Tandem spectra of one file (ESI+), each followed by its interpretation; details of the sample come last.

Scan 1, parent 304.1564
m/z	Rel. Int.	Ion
259.0974	100	C15H15O4+ (C2H7N lost)
189.0544	13	C11H9O3+ (C6H13NO lost)
259.0527	12
229.0461	10
290.0890	9
216.0764	8
243.0782	7
201.0627	7
281.9062	6
170.0425	6
264.9063	6
112.1178	5
242.0065	5
211.0700	5
216.9717	5
218.0509	5
261.0912	5
282.9248	5
Ion formula probably C17H22NO4+. This scan alone may not settle the call. Retention time: 0.8 min.

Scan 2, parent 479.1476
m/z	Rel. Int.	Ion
251.0696	100
269.0841	28
252.0705	14
253.0715	8
278.9020	7
270.0824	6
299.9226	6
459.3590	6
461.0296	5
157.0834	5
292.0888	5
370.8330	5
424.8450	5
193.0106	5	C7H6NaO5+
294.9861	5
326.8809	5
262.8766	5
384.8743	5
Ion formula probably C28H24NaO6+. This scan alone may not settle the call. Retention time: 0.5 min.

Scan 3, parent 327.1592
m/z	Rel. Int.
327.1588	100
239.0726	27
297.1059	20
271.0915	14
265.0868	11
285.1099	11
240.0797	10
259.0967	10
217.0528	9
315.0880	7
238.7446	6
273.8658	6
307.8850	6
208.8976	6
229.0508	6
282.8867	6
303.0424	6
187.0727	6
Ion formula probably C20H23O4+. Retention time: 0.4 min.

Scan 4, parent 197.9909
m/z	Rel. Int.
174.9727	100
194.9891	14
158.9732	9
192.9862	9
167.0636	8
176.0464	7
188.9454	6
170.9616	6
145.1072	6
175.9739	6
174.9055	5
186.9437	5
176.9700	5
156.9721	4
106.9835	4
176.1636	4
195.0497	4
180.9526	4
Likely inorganic or metal-containing ion. Retention time: 0.6 min.

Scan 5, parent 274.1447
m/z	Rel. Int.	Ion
229.0851	100	C14H13O3+ (C2H7N lost)
230.0872	13
175.0431	13
259.0984	13
216.9431	12
214.0612	10
274.1430	9	precursor
234.9456	9
145.0571	8
245.9440	8
260.9138	8
264.0718	7
215.0094	7
209.9571	6
201.0874	6
215.0621	6
187.0400	6	C11H7O3+ (C5H13N lost)
262.9968	6
Ion formula probably C16H20NO3+. Retention time: 0.8 min.

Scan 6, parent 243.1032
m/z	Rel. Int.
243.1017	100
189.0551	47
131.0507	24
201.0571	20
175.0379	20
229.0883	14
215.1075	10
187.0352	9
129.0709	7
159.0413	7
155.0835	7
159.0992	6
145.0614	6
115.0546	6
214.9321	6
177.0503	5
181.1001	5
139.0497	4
The ion is C15H15O3+. This scan alone may not settle the call. Retention time: 0.8 min.

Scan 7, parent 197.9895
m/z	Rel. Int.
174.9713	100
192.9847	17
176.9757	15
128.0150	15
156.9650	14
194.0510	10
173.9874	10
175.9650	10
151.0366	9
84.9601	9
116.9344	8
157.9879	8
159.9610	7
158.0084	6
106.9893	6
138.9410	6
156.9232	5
Likely inorganic or metal-containing ion. Retention time: 0.6 min.

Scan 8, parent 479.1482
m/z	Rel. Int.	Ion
251.0694	100
269.0805	43
252.0713	17
224.1070	12
440.1750	11
431.1132	10
380.7477	8
230.0894	8
341.1714	7
379.1649	7	C25H24NaO2+ (C3O4 lost)
427.3309	7
278.9184	6
249.1761	6
253.0845	6
455.3193	6
90.9758	6
270.0840	6
416.8360	6
The ion is C28H24NaO6+. This scan alone may not settle the call. Retention time: 0.5 min.

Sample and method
Organism or sample type: Citrus sinensis
Mass spectrometer: maXis 4G
Preparation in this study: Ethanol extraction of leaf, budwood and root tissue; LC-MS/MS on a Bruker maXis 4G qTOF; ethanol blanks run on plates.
Strain: Parson Brown scion
Disease rating: 1.5
Genotype: rootstock Sour Orange
Extract: ethanol
Health: Survivor
Setting: orchard grove
Material: Leaf
Data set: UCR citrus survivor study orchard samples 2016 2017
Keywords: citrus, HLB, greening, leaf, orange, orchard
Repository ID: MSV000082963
